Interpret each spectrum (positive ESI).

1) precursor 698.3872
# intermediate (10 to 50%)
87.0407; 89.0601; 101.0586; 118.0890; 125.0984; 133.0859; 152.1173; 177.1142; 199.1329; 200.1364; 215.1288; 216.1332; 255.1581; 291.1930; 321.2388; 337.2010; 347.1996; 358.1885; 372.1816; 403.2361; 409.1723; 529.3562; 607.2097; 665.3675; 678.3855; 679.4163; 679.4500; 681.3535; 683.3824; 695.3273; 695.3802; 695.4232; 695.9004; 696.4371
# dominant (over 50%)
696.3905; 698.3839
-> Fragments with one fitting formula: 133.0859 C6H13O3+, 89.0601 C4H9O2+. Often a marker: 133.0859 (polyethylene glycol unit), 89.0601 (polyethylene glycol unit); isomers are possible. Eluted at 310 s.

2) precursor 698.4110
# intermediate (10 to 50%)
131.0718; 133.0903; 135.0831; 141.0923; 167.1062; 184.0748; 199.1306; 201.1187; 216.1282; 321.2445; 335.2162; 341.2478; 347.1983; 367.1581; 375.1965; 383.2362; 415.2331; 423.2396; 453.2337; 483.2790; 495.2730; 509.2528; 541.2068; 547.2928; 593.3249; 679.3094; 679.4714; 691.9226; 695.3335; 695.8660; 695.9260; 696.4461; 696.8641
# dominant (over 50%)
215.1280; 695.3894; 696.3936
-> Ion formula probably C36H60NO12+. Eluted at 311 s.

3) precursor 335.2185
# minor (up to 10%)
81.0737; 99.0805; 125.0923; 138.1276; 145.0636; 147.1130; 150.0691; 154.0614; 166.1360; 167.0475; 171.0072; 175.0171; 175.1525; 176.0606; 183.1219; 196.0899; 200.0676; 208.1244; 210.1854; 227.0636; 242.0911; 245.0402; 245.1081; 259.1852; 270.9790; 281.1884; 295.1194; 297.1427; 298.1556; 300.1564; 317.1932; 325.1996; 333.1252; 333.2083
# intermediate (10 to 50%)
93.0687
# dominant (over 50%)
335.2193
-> Ion formula probably C18H32NaO4+. A better scan would help confirm this. Eluted at 302 s.

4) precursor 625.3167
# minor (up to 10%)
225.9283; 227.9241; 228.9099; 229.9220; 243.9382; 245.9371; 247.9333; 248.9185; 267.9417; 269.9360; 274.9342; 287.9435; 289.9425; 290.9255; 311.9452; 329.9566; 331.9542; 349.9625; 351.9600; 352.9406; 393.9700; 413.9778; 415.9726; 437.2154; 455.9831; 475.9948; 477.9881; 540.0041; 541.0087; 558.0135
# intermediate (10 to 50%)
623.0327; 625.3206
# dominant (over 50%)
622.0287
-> Ion formula probably C30H50NaO12+. This ion alone may not settle the call. Much of the strong signal is not assigned to this ion. Eluted at 306 s.

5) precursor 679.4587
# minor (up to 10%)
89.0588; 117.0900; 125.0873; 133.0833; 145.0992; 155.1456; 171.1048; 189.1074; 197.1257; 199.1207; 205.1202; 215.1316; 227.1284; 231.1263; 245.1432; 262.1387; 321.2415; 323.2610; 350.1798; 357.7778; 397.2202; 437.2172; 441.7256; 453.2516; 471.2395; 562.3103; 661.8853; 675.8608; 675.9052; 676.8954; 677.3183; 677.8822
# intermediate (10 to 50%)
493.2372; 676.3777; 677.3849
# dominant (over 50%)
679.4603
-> Ion formula C33H68NaO12+; adduct and structure open. This ion alone may not settle the call. Eluted at 307 s.

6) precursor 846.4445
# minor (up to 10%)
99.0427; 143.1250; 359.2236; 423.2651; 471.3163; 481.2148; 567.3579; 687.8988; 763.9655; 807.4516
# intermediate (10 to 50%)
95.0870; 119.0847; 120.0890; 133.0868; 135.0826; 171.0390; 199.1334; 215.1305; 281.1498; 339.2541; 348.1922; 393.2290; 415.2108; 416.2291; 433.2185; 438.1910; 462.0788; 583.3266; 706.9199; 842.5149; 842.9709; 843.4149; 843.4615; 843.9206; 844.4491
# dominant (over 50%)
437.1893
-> Tentatively Austinoneol, C=C1C2(C)CC3=C(C)C4(C=CC(=O)OC4(C)C)CCC3(C)C1(C(=O)OC)C(=O)C2O or a related isomer (C24H30O6, [2M+NH4]+). This ion alone may not settle the call. (p = 0.63). Eluted at 302 s.
Peak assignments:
- 583.3266 C34H47O8+
- 471.3163 C22H47O10+
- 462.0788 C21H18O12+•
- 437.1893 C33H25O+
- 416.2291 C20H34NO8+
- 415.2108 C24H31O6+
- 393.2290 C25H31NO3+•
- 348.1922 C20H28O5+•
- 339.2541 C20H35O4+
- 215.1305 C14H17NO+•
- 199.1334 C11H19O3+
- 119.0847 C9H11+

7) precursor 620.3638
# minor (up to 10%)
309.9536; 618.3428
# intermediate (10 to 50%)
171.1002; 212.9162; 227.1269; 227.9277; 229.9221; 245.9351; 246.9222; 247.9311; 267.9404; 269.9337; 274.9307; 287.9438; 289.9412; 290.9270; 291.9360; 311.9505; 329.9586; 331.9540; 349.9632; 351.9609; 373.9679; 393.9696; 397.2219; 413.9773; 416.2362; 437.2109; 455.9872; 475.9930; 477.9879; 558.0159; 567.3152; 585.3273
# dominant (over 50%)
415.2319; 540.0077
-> Ion formula C30H54NO12+; adduct and structure open. A better scan would help confirm this. Much of the strong signal is not assigned to this ion. Eluted at 304 s.

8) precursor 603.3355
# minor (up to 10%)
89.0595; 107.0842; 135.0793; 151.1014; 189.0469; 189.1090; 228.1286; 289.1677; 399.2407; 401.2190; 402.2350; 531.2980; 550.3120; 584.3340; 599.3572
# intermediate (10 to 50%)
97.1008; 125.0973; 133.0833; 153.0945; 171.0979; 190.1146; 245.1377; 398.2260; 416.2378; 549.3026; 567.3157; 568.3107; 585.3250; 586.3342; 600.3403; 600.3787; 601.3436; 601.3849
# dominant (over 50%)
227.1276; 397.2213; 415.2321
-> Ion formula probably C30H51O12+. Eluted at 306 s.
Peak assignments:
- 586.3342 C30H50O11+•
- 585.3250 C30H49O11+ (loss of H2O)
- 567.3157 C30H47O10+ (loss of 2 H2O)
- 415.2321 C21H35O8+
- 397.2213 C21H33O7+
- 245.1377 C12H21O5+
- 227.1276 C12H19O4+
- 97.1008 C7H13+
- 89.0595 C4H9O2+

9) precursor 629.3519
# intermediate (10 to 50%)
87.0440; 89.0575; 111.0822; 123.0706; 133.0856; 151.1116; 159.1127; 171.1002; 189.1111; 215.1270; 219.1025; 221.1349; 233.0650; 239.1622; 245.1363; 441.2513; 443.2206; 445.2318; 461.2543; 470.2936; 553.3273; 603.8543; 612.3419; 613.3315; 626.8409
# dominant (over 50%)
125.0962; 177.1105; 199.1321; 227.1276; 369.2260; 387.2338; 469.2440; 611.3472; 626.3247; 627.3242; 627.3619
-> Fragments with one fitting formula: 159.1127 C7H15N2O2+, 151.1116 C10H15O+, 133.0856 C6H13O3+, 125.0962 C8H13O+, 87.0440 C4H7O2+. Often a marker: 133.0856 (polyethylene glycol unit); isomers are possible. Eluted at 309 s.

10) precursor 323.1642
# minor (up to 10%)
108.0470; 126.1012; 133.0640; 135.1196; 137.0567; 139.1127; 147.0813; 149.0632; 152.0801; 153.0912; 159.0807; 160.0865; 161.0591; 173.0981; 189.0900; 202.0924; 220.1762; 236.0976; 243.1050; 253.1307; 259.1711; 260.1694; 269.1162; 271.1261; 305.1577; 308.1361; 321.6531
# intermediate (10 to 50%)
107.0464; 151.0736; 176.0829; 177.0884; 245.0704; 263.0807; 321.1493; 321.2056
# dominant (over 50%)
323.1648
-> Ion formula probably C21H23O3+. Eluted at 305 s.

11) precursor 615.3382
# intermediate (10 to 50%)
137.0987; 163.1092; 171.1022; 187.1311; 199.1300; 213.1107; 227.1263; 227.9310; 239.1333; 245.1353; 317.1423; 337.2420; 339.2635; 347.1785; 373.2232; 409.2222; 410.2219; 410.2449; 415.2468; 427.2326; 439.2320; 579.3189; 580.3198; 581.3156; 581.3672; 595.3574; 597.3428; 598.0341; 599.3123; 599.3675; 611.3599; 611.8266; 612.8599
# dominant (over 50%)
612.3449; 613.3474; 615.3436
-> Fragments with one fitting formula: 171.1022 C9H15O3+. Eluted at 310 s.

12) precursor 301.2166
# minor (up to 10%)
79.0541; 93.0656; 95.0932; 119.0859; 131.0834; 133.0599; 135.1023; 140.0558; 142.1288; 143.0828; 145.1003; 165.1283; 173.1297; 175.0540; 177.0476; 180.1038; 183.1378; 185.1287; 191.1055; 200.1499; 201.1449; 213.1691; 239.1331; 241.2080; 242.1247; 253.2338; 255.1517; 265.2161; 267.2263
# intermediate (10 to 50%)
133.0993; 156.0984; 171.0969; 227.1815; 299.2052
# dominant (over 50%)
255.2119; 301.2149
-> Ion formula C20H29O2+; adduct and structure open. A better scan would help confirm this. Eluted at 302 s.

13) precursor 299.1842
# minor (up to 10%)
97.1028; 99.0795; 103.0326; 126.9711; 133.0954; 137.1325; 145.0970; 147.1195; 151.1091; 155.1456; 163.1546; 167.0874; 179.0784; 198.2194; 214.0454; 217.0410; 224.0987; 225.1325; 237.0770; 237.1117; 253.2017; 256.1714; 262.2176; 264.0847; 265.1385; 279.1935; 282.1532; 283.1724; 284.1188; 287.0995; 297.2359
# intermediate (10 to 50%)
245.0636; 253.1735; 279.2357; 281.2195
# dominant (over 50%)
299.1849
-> Neutral losses: C6H10O5 to 137.1325. Fragments with one fitting formula: 163.1546 C6H19N4O+, 137.1325 C10H17+. Eluted at 306 s.

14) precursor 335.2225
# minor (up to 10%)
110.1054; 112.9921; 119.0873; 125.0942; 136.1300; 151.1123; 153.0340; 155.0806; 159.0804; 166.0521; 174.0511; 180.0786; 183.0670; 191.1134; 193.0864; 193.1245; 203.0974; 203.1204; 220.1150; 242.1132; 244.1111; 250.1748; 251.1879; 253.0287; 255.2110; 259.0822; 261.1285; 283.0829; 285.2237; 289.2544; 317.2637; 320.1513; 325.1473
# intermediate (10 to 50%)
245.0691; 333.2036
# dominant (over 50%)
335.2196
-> Ion formula C20H31O4+; adduct and structure open. A better scan would help confirm this. Eluted at 309 s.

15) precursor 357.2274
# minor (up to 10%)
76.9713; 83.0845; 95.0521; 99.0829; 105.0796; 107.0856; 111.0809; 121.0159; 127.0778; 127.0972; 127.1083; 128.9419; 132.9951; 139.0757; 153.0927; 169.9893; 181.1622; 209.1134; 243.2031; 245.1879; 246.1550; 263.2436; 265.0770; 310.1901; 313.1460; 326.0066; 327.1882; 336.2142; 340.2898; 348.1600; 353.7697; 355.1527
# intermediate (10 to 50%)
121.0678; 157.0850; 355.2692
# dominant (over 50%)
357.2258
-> Ion formula probably C19H33O6+. A better scan would help confirm this. Eluted at 307 s.

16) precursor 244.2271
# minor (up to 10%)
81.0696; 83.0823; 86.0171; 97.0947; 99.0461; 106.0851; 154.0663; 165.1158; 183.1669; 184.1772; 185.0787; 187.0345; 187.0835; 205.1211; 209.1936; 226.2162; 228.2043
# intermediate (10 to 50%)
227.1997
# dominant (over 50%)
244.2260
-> Tentatively N-lauroylethanolamine, CCCCCCCCCCCC(=O)NCCO or a related isomer (C14H29NO2, [M+H]+). Eluted at 310 s.
